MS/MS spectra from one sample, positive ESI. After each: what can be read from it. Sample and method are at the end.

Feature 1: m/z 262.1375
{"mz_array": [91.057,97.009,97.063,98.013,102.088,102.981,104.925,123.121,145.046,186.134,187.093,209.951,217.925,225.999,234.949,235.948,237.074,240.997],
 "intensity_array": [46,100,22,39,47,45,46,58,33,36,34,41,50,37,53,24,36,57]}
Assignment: Ion formula C14H20N3S+; adduct and structure open. A better scan would help confirm this. Some main peaks are unassigned, so the spectrum may be mixed. Eluted at 3.3 min.

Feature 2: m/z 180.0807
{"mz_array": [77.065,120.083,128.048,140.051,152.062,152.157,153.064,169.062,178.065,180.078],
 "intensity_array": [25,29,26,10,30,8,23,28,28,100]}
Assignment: Tentatively Benzo(f)quinoline, c1ccc2c(c1)ccc1ncccc12 (C13H9N, [M+H]+). Eluted at 3.1 min.

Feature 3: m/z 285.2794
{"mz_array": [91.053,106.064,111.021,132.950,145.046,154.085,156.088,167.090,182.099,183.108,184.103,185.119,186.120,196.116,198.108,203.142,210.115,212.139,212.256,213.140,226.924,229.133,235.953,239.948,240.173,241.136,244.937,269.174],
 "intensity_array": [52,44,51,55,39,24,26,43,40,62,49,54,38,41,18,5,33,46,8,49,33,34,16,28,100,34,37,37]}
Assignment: Ion formula probably C18H37O2+. A better scan would help confirm this. Some main peaks are unassigned, so the spectrum may be mixed. Eluted at 3.5 min.

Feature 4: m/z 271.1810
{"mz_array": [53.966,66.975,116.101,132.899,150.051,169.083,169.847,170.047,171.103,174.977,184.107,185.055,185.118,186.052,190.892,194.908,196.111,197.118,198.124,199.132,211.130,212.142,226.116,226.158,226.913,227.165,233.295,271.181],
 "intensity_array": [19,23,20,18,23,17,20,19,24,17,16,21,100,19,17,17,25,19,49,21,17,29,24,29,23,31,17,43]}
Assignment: Precursor loses CH3NO to 226.158. Ion formula probably C17H23N2O+. A better scan would help confirm this. Some main peaks are unassigned, so the spectrum may be mixed. Eluted at 3.4 min.

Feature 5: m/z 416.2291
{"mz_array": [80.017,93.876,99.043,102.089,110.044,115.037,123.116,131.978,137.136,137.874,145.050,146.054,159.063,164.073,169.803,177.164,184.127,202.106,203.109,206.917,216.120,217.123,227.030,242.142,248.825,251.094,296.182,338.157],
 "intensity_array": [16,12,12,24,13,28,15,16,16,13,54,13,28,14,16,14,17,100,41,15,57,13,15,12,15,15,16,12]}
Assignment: Ion formula C20H34NO8+; adduct and structure open. A better scan would help confirm this. Some main peaks are unassigned, so the spectrum may be mixed. Eluted at 3.2 min.

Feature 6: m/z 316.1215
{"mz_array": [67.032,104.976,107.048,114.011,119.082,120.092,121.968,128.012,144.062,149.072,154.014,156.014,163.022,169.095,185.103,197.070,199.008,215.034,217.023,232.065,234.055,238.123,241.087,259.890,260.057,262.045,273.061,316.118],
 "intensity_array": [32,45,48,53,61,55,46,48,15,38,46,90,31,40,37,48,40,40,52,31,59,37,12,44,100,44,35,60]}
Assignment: Precursor loses C4H8 to 260.057. Tentatively Bumetrizole, Cc1cc(-n2nc3ccc(Cl)cc3n2)c(O)c(C(C)(C)C)c1 (C17H18ClN3O, [M+H]+). Eluted at 3.5 min.

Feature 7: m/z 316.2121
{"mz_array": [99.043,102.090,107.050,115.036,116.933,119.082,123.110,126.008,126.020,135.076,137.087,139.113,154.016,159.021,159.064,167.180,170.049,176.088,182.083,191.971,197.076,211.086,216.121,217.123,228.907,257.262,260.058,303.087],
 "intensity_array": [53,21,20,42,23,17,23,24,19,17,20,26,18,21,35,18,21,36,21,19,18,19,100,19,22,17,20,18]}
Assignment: Ion formula probably C16H30NO5+. A better scan would help confirm this. Some main peaks are unassigned, so the spectrum may be mixed. Eluted at 2.9 min.

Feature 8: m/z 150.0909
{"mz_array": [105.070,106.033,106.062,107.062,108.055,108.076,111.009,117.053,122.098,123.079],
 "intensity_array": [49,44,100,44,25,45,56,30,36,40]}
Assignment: Precursor loses HCN to 123.079, CH3NO to 105.070. Ion formula probably C9H12NO+. Some main peaks are unassigned, so the spectrum may be mixed. Eluted at 3.9 min.

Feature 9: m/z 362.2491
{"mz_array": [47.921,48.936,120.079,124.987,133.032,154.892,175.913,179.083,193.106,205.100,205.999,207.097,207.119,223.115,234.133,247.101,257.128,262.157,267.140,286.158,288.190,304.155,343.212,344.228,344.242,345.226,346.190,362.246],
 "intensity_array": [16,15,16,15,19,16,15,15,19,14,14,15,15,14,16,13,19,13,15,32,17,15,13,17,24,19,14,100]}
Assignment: Ion formula probably C25H32NO+. A better scan would help confirm this. Some main peaks are unassigned, so the spectrum may be mixed. Eluted at 4.3 min.

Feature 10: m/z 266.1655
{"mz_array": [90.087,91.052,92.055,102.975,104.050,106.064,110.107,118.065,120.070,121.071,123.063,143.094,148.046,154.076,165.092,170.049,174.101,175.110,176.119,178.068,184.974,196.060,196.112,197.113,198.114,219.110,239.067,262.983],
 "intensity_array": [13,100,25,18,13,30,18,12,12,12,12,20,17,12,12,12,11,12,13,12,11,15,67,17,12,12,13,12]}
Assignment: Ion formula C17H20N3+; adduct and structure open. Some main peaks are unassigned, so the spectrum may be mixed. Eluted at 3.7 min.

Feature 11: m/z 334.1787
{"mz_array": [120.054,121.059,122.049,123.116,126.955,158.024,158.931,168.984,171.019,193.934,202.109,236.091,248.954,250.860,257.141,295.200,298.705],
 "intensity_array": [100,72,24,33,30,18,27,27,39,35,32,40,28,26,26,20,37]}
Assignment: Ion formula C20H25NNaO2+; adduct and structure open. This ion alone may not settle the call. Some main peaks are unassigned, so the spectrum may be mixed. Eluted at 3.2 min.

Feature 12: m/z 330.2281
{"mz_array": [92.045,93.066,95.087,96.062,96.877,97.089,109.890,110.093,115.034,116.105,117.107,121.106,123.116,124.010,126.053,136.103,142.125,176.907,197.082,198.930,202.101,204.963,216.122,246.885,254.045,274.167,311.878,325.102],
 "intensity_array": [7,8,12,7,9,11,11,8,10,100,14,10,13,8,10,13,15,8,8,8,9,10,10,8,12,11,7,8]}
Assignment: C17H32NO5+; most likely C17H31NO5 as [M+H]+. No structure assigned. A better scan would help confirm this. Eluted at 3.2 min.

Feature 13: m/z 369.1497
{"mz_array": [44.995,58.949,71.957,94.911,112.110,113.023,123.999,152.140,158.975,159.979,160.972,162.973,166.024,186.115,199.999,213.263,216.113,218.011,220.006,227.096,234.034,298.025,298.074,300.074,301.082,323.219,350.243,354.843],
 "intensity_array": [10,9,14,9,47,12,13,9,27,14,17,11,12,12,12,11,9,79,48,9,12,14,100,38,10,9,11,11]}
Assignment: [M+H]+ of C19H26Cl2N2O, probably CN(C(=O)Cc1ccc(Cl)c(Cl)c1)C1CCCCC1N1CCCC1. Eluted at 3.7 min.
Chance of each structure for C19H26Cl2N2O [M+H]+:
  CN(C(=O)Cc1ccc(Cl)c(Cl)c1)C1CCCCC1N1CCCC1: 85%
  not listed: 15%

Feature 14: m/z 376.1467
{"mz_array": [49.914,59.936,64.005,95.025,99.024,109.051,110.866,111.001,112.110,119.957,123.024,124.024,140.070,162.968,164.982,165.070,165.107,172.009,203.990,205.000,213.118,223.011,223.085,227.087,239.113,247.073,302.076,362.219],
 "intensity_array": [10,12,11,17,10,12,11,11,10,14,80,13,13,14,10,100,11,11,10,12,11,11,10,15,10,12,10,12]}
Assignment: Tentatively Haloperidol, O=C(CCCN1CCC(O)(c2ccc(Cl)cc2)CC1)c1ccc(F)cc1 (C21H23ClFNO2, [M+H]+). Eluted at 4.1 min.
Chance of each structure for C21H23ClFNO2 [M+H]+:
  Haloperidol, O=C(CCCN1CCC(O)(c2ccc(Cl)cc2)CC1)c1ccc(F)cc1: 61%
  O=C(CCCN1CCC(O)(c2ccc(Cl)cc2)CC1)c1ccccc1F: 6%
  not listed: 33%

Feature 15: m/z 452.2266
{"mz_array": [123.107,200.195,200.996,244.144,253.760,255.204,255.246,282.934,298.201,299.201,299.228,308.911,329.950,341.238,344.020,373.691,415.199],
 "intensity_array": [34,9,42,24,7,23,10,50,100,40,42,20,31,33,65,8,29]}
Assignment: Ion formula C21H35NNaO8+; adduct and structure open. This ion alone may not settle the call. Eluted at 3.4 min.

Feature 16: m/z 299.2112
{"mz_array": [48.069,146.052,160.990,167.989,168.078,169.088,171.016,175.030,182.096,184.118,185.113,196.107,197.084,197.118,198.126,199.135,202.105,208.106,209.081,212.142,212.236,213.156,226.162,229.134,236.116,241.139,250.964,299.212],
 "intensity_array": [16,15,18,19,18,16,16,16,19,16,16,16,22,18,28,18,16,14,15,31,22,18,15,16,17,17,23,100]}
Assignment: Ion formula probably C19H27N2O+. This ion alone may not settle the call. Some main peaks are unassigned, so the spectrum may be mixed. Eluted at 3.9 min.

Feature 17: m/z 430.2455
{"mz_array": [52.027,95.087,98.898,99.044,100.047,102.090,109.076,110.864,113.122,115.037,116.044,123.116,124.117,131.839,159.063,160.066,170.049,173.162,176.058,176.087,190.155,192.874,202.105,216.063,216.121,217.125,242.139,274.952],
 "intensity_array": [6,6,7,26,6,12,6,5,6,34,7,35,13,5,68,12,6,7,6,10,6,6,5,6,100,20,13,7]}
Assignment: [M+H]+ of C21H35NO8, probably COC(=O)CCC(=O)OCCN1C(C)(C)CC(OC(=O)CCC(=O)OC)CC1(C)C. Eluted at 3.4 min.
Chance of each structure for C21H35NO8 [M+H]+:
  COC(=O)CCC(=O)OCCN1C(C)(C)CC(OC(=O)CCC(=O)OC)CC1(C)C: 75%
  not listed: 25%

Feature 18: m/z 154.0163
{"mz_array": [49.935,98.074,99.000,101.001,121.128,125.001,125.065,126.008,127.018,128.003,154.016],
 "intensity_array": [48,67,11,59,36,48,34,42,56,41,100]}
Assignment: Ion formula probably C6H5ClN3+. A better scan would help confirm this. Some main peaks are unassigned, so the spectrum may be mixed. Eluted at 3.7 min.

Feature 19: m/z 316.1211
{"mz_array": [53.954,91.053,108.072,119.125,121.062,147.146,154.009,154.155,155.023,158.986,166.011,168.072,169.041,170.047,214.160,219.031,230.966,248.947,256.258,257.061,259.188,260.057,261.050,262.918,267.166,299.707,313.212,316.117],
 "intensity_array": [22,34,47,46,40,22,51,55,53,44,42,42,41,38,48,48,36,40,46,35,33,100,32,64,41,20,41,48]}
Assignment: Precursor loses C4H8 to 260.057. Tentatively Bumetrizole, Cc1cc(-n2nc3ccc(Cl)cc3n2)c(O)c(C(C)(C)C)c1 (C17H18ClN3O, [M+H]+). Some main peaks are unassigned, so the spectrum may be mixed. Eluted at 3.9 min.

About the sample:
Instrument: maXis
Extract: methanol
Run type: standard
Dose: 10 µM
Study: NIH Pharmacologically Active Library
